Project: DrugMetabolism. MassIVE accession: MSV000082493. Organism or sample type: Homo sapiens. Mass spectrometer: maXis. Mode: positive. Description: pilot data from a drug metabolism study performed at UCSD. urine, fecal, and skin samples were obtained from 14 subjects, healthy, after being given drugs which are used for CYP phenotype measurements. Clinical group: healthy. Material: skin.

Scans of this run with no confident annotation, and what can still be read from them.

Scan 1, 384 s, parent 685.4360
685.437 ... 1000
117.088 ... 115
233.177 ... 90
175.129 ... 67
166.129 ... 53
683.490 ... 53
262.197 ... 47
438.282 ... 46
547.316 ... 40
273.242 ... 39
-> Ion formula C42H63NaO4P+; adduct and structure open. This ion alone may not settle the call.

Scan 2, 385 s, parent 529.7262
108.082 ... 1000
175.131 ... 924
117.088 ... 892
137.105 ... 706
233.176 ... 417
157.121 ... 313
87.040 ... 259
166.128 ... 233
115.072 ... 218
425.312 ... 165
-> Low-mass fragments fit 108.082 C7H10N+.

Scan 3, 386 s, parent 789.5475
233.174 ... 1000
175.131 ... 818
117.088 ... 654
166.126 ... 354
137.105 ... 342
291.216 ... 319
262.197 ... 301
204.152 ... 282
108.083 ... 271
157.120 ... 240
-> Tentative composition C46H78O8P+. This ion alone may not settle the call.

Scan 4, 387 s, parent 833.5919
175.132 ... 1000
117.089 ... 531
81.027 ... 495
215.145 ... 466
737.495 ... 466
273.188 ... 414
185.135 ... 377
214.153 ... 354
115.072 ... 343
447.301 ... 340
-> A weak lead: PC 40:7, C48H82NO8P, [M+H]+. What was isolated is the M+1 isotope of that ion. Estimated probability 0.66.

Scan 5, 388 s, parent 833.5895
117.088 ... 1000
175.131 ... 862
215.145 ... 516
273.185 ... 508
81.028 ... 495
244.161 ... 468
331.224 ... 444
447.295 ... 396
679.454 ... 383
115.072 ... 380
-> Tentative composition C48H83NO8P+. What was isolated is the M+1 isotope of that ion.

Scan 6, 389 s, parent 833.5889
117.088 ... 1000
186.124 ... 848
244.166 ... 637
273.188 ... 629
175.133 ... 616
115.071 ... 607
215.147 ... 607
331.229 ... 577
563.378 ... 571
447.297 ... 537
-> Tentative composition C48H83NO8P+. What was isolated is the M+1 isotope of that ion. Estimated probability 0.59.

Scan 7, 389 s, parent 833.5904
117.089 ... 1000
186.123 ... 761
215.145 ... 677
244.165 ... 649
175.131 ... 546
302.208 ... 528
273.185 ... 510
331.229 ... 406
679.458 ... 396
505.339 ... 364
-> Tentative composition C48H83NO8P+. What was isolated is the M+1 isotope of that ion. Estimated probability 0.63.

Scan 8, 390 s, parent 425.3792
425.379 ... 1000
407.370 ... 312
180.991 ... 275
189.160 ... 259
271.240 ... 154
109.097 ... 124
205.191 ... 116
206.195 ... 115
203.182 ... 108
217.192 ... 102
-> Ion formula C30H49O+; adduct and structure open.

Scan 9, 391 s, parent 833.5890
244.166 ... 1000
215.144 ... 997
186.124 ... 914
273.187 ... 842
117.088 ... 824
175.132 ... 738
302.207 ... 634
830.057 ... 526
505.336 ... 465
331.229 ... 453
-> A weak lead: PC 40:7, C48H82NO8P, [M+H]+. What was isolated is the M+1 isotope of that ion. Estimated probability 0.54.

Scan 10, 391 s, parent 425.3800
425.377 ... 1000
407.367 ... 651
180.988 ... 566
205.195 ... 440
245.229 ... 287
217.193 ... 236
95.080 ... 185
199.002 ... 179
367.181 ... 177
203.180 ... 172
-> Tentative composition C30H49O+.

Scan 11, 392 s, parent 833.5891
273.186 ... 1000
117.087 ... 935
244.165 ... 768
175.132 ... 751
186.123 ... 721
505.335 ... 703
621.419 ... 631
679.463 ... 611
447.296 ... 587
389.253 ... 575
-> Tentative composition C48H83NO8P+. What was isolated is the M+1 isotope of that ion. Estimated probability 0.53.

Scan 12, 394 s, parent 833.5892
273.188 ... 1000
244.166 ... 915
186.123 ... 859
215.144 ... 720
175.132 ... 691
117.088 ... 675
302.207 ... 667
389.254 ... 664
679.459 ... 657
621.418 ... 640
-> Tentative composition C48H83NO8P+. What was isolated is the M+1 isotope of that ion. Estimated probability 0.53.

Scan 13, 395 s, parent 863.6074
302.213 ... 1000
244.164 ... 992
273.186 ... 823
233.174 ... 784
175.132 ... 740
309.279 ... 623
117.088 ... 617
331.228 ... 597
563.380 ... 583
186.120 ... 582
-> Unknown.

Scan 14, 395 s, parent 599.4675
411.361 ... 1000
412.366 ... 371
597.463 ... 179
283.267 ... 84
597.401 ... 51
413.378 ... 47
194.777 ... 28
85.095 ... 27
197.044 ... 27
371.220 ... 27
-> Ion C38H63O5+, likely [M+H]+ of C38H62O5; structure open. Estimated probability 0.74.
Chance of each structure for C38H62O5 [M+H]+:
  CCC(CCC(C)C1CCC2C3C(=O)C=C4CC(OC(=O)CCCCCCCC(=O)O)CCC4(C)C3CCC12C)C(C)C (in silico), p=0.18
  none of these, p=0.82
Peak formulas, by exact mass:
  413.378 C29H49O+
  411.361 C29H47O+

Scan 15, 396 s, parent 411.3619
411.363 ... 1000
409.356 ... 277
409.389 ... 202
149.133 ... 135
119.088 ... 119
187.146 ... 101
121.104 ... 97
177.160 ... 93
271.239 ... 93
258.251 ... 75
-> Tentative composition C29H47O+. This scan alone may not settle the call.

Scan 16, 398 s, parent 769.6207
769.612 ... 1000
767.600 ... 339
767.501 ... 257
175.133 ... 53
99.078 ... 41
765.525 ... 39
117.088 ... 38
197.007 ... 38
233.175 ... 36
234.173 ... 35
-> Unassigned.

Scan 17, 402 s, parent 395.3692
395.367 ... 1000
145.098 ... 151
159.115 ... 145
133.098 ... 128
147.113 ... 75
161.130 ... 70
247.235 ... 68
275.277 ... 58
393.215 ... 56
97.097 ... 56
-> Tentative composition C29H47+. This scan alone may not settle the call.

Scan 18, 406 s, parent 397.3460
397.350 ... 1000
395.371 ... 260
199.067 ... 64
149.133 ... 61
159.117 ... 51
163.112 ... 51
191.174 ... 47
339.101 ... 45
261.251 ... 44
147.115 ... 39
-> Low-mass fragments fit 159.117 C12H15+, 149.133 C11H17+.

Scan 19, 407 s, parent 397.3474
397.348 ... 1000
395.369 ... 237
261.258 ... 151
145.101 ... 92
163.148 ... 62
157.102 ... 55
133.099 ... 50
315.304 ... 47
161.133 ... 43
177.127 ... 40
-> Tentative composition C28H45O+. This scan alone may not settle the call.

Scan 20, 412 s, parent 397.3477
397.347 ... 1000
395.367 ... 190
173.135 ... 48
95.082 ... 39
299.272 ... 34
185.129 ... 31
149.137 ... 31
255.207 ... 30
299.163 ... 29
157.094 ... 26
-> Ion formula C28H45O+; adduct and structure open. This scan alone may not settle the call.

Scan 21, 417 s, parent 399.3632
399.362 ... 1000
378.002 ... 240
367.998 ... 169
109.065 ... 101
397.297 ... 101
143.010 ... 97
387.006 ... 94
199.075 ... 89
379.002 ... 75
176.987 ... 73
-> Tentative composition C28H47O+. This scan alone may not settle the call.

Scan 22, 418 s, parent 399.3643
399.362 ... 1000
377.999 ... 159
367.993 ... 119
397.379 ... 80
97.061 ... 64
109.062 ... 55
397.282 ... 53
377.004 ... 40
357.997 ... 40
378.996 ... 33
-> Tentative composition C28H47O+. This scan alone may not settle the call.

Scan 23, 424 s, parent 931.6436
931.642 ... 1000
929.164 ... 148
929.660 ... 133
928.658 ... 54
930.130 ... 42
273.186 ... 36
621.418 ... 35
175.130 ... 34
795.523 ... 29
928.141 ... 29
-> Not annotated.

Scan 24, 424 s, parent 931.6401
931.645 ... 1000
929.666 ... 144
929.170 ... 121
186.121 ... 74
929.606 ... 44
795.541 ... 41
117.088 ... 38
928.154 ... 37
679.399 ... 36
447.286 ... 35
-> Not annotated.

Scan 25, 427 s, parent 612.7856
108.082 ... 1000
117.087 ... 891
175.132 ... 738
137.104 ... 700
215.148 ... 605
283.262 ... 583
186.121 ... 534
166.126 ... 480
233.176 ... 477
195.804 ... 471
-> Low-mass fragments fit 108.082 C7H10N+.

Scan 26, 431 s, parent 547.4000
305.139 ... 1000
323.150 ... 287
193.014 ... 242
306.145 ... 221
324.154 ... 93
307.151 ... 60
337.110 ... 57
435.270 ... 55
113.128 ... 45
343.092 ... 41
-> Ion C33H55O6+, likely [M+H]+ of C33H54O6; structure open. Class: Benzene and substituted derivatives. Estimated probability 0.93.
Chance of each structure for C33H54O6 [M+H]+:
  Tris(2-ethylhexyl)trimellitate, CCCCC(CC)COC(=O)c1ccc(C(=O)OCC(CC)CCCC)c(C(=O)OCC(CC)CCCC)c1, p=0.30
  trioctyl benzene-1,2,4-tricarboxylate, CCCCCCCCOC(=O)c1ccc(C(=O)OCCCCCCCC)c(C(=O)OCCCCCCCC)c1, p=0.14
  tris(6-methylheptyl) benzene-1,2,4-tricarboxylate, CC(C)CCCCCOC(=O)c1ccc(C(=O)OCCCCCC(C)C)c(C(=O)OCCCCCC(C)C)c1, p=0.09
  trioctan-2-yl benzene-1,2,4-tricarboxylate, CCCCCCC(C)OC(=O)c1ccc(C(=O)OC(C)CCCCCC)c(C(=O)OC(C)CCCCCC)c1, p=0.04
  none of these, p=0.43
Peak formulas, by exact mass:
  435.270 C25H39O6+
  323.150 C17H23O6+
  305.139 C17H21O5+

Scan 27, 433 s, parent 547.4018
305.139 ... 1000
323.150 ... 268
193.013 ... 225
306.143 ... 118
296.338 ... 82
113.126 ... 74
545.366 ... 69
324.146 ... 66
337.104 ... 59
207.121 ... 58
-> Ion C33H55O6+, likely [M+H]+ of C33H54O6; structure open. Class: Benzene and substituted derivatives. Estimated probability 0.89.
Chance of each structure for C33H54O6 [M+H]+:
  Tris(2-ethylhexyl)trimellitate, CCCCC(CC)COC(=O)c1ccc(C(=O)OCC(CC)CCCC)c(C(=O)OCC(CC)CCCC)c1, p=0.22
  trioctyl benzene-1,2,4-tricarboxylate, CCCCCCCCOC(=O)c1ccc(C(=O)OCCCCCCCC)c(C(=O)OCCCCCCCC)c1, p=0.14
  none of these, p=0.64
Peak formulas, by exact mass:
  323.150 C17H23O6+
  305.139 C17H21O5+
  207.121 C9H19O5+
  193.013 C9H5O5+

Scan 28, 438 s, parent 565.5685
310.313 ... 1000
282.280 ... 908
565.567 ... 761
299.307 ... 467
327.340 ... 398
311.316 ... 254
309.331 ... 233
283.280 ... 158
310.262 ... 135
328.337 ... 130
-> Tentative composition C36H73N2O2+.

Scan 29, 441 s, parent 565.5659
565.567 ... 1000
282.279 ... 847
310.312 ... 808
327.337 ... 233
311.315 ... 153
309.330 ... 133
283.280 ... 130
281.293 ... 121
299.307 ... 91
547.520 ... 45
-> Likely N-[2-(hexadecanoylamino)ethyl]octadecanamide, CCCCCCCCCCCCCCCCCC(=O)NCCNC(=O)CCCCCCCCCCCCCCC or a close isomer (C36H72N2O2, [M+H]+). Estimated probability 0.72.
Chance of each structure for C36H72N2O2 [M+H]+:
  N-[2-(hexadecanoylamino)ethyl]octadecanamide, CCCCCCCCCCCCCCCCCC(=O)NCCNC(=O)CCCCCCCCCCCCCCC, p=0.72
  none of these, p=0.28
Peak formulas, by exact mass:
  565.567 C36H73N2O2+ (precursor)
  327.337 C20H43N2O+
  310.312 C20H40NO+
  299.307 C18H39N2O+
  282.279 C18H36NO+
  281.293 C18H37N2+

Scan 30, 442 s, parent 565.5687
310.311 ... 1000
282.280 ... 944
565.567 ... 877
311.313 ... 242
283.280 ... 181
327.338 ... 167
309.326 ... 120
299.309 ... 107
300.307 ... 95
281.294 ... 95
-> Likely N-[2-(hexadecanoylamino)ethyl]octadecanamide, CCCCCCCCCCCCCCCCCC(=O)NCCNC(=O)CCCCCCCCCCCCCCC or a close isomer (C36H72N2O2, [M+H]+). Class: Fatty Acyls. This scan alone may not settle the call. Estimated probability 0.74.
Chance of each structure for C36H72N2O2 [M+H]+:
  N-[2-(hexadecanoylamino)ethyl]octadecanamide, CCCCCCCCCCCCCCCCCC(=O)NCCNC(=O)CCCCCCCCCCCCCCC, p=0.74
  none of these, p=0.26
Peak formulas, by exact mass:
  565.567 C36H73N2O2+ (precursor)
  327.338 C20H43N2O+
  310.311 C20H40NO+
  309.326 C20H41N2+
  282.280 C18H36NO+
  281.294 C18H37N2+

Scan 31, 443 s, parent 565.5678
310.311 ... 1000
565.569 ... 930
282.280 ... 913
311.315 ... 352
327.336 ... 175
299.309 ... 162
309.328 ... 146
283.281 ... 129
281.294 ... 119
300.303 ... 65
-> Likely N-[2-(hexadecanoylamino)ethyl]octadecanamide, CCCCCCCCCCCCCCCCCC(=O)NCCNC(=O)CCCCCCCCCCCCCCC or a close isomer (C36H72N2O2, [M+H]+). Estimated probability 0.72.
Chance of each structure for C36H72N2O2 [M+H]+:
  N-[2-(hexadecanoylamino)ethyl]octadecanamide, CCCCCCCCCCCCCCCCCC(=O)NCCNC(=O)CCCCCCCCCCCCCCC, p=0.72
  none of these, p=0.28
Peak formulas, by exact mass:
  565.569 C36H73N2O2+ (precursor)
  327.336 C20H43N2O+
  310.311 C20H40NO+
  309.328 C20H41N2+
  282.280 C18H36NO+
  281.294 C18H37N2+

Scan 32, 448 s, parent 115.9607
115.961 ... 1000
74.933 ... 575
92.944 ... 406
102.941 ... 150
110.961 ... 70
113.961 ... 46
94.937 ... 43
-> Likely inorganic or metal-containing ion. Estimated probability 0.80.

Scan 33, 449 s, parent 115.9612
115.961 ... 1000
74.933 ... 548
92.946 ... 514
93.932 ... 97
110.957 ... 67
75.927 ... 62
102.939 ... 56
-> Likely inorganic or metal-containing ion. Estimated probability 0.80.

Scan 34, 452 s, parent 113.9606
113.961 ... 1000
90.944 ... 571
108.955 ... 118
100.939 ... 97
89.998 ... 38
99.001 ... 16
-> Likely inorganic or metal-containing ion. Estimated probability 0.80.
